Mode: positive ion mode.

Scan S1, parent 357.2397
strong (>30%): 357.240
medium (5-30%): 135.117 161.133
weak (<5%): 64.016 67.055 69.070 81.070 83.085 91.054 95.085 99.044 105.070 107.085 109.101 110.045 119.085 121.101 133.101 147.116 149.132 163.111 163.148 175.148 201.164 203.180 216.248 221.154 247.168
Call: Tentative composition C21H34NaO3+. This scan alone may not settle the call. tR 4.6 min.
Structure candidates for C21H34O3 [M+Na]+, most likely first: CC(=O)C1CCC2C3CC(O)C4CC(O)CCC4(C)C3CCC12C, p=11% | 5alpha-pregnan-3alpha,11beta-diol-20-one, CC(=O)C1CCC2C3CCC4CC(O)CCC4(C)C3C(O)CC12C, p=4% | CC(=O)C1(O)CCC2C3CCC4CC(O)CCC4(C)C3CCC21C, p=3% | something else, p=82%
Fragment ions: 67.055 = C5H7+ | 69.070 = C5H9+ | 81.070 = C6H9+ | 83.085 = C6H11+ | 91.054 = C7H7+ | 95.085 = C7H11+ | 99.044 = C5H7O2+ | 105.070 = C8H9+ | 107.085 = C8H11+ | 109.101 = C8H13+ | 119.085 = C9H11+ | 121.101 = C9H13+ | 133.101 = C10H13+ | 135.117 = C10H15+ | 147.116 = C11H15+ | 149.132 = C11H17+ | 161.133 = C12H17+ | 163.111 = C11H15O+ | 163.148 = C12H19+ | 175.148 = C13H19+ | 201.164 = C15H21+ | 203.180 = C15H23+ | 221.154 = C14H21O2+ | 357.240 = precursor

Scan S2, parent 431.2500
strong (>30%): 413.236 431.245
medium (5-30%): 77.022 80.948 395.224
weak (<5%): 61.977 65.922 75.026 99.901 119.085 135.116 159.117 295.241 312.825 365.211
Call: Small ions: 135.116 C10H15+, 119.085 C9H11+. tR 5.1 min.

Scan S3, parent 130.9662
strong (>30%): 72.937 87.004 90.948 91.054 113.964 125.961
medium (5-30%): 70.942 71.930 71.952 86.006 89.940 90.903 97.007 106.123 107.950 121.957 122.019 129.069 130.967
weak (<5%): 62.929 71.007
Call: Likely inorganic or metal-containing ion. tR 4.7 min.

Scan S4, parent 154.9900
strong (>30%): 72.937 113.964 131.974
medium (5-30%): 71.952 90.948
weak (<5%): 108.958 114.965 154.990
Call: Likely inorganic or metal-containing ion. tR 4.6 min.

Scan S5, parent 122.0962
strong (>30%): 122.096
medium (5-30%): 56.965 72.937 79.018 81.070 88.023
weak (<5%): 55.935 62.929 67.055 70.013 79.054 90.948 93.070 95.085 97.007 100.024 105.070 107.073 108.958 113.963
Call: The ion is C8H12N+. tR 4.9 min.

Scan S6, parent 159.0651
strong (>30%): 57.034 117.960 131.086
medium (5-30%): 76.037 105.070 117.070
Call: Tentative composition C7H11O4+. This scan alone may not settle the call. tR 4.3 min.

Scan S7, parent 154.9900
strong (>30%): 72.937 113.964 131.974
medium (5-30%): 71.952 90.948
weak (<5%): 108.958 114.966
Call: Likely inorganic or metal-containing ion. tR 4.2 min.

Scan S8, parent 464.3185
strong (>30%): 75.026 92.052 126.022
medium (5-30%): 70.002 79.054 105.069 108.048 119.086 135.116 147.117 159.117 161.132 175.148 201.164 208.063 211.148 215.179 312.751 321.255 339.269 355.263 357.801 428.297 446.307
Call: [M+H-H2O]+ of C27H47NO4S; best candidate, uncertain: CSCCNC(=O)CCC(C)C1CCC2C3C(O)CC4CC(O)CCC4(C)C3CC(O)C12C. This scan alone may not settle the call. tR 4.6 min.
Structure candidates for C27H47NO4S [M+H-H2O]+, most likely first: CSCCNC(=O)CCC(C)C1CCC2C3C(O)CC4CC(O)CCC4(C)C3CC(O)C12C, p=54% | CSCCNC(=O)CCC(C)C1CCC2C3C(O)C(O)C4CC(O)CCC4(C)C3CCC12C, p=8% | something else, p=38%
Fragment ions: 75.026 = C3H7S+ | 79.054 = C6H7+ | 92.052 = C3H10NS+ | 105.069 = C8H9+ | 108.048 = C3H10NOS+ | 119.086 = C9H11+ | 126.022 = C2H8NO3S+ | 135.116 = C10H15+ | 147.117 = C11H15+ | 159.117 = C12H15+ | 161.132 = C12H17+ | 175.148 = C13H19+ | 201.164 = C15H21+ | 211.148 = C16H19+ | 215.179 = C16H23+ | 339.269 = C24H35O+ | 355.263 = C24H35O2+ | 428.297 = C27H42NOS+ (2 H2O lost) | 446.307 = C27H44NO2S+ (H2O lost)

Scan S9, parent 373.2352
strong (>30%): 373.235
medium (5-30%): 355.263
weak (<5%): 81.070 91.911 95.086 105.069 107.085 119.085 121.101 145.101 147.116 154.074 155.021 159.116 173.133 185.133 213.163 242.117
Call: Tentative composition C21H34NaO4+. tR 4.1 min.
Structure candidates for C21H34O4 [M+Na]+, most likely first: Tetrahydrocorticosterone, CC12CC(O)C3C(CCC4CC(O)CCC43C)C1CCC2C(=O)CO, p=38% | something else, p=62%
Fragment ions: 81.070 = C6H9+ | 95.086 = C7H11+ | 105.069 = C8H9+ | 107.085 = C8H11+ | 119.085 = C9H11+ | 121.101 = C9H13+ | 145.101 = C11H13+ | 147.116 = C11H15+ | 159.116 = C12H15+ | 173.133 = C13H17+ | 185.133 = C14H17+ | 213.163 = C16H21+ | 373.235 = precursor

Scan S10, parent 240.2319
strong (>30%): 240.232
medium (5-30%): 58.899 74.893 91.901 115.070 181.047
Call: Tentative composition C15H30NO+. This scan alone may not settle the call. tR 4.9 min.

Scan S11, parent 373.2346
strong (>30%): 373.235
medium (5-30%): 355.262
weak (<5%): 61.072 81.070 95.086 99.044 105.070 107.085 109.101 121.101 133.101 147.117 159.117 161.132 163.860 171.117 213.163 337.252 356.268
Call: Tentative composition C21H34NaO4+. tR 5.1 min.

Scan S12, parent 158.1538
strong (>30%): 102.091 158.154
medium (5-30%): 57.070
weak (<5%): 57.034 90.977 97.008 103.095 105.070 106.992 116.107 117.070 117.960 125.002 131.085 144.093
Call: Ion C9H20NO+, likely [M+H]+ of C9H19NO; structure open. This scan alone may not settle the call. tR 4.6 min.
Fragment ions: 57.070 = C4H9+ | 102.091 = C5H12NO+ (C4H8 lost) | 158.154 = precursor

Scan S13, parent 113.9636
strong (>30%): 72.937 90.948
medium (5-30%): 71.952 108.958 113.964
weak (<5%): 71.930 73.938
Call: Reads as iron adduct ion (FeC2H4NO+). tR 4.2 min.

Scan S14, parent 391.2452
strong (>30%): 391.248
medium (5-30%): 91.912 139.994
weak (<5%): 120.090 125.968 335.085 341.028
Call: Tentative composition C21H36NaO5+. This ion alone may not settle the call. tR 4.3 min.

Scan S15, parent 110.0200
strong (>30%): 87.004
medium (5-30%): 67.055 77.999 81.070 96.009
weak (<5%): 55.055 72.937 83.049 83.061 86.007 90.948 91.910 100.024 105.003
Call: Unassigned. tR 4.7 min.

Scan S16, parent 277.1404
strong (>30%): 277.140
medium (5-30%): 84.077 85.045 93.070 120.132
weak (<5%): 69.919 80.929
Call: Tentative composition C14H22NaO4+. This scan alone may not settle the call. tR 4.8 min.

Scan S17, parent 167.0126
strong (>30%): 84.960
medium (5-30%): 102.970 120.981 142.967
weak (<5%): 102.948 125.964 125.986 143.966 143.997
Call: Likely inorganic or metal-containing ion. tR 5.0 min.

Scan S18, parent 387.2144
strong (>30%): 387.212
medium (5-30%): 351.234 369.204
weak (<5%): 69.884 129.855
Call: The ion is C21H32NaO5+. tR 4.4 min.

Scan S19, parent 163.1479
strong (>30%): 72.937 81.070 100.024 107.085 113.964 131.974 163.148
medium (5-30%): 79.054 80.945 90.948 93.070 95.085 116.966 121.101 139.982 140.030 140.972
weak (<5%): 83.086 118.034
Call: The ion is C12H19+. tR 4.9 min.

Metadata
Source: Rattus
MS platform: Q Exactive
Preparation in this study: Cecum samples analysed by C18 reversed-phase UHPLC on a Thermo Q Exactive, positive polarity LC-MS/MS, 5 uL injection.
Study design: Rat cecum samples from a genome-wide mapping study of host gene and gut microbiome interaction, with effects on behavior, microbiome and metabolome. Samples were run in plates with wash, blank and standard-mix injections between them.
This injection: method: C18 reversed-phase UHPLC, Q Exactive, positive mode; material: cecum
Data set: SEED - Rat Cecum
MassIVE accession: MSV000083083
